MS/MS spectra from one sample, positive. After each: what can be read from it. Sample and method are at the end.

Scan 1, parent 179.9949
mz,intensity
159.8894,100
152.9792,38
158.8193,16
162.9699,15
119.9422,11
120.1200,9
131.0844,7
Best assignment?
Reads as inorganic or metal-containing ion. (p = 0.65). Retention 6.5 min.

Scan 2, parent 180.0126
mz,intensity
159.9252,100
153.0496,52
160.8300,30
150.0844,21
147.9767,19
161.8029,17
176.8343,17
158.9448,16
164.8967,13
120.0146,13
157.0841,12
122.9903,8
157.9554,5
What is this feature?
Reads as inorganic or metal-containing ion. (p = 0.65). Retention 2.0 min.

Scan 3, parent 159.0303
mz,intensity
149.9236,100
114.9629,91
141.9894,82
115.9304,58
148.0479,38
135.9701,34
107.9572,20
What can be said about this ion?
Reads as inorganic or metal-containing ion. (p = 0.65). Retention 18.9 min.

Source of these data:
Organism: Fungi
Acquired on: amaZon X
Preparation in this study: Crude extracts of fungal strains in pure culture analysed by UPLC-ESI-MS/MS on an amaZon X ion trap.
Sample: setting: root endosphere isolate; method: UPLC-ESI-MS/MS, amaZon X; material: crude extract of pure fungal culture
Dataset: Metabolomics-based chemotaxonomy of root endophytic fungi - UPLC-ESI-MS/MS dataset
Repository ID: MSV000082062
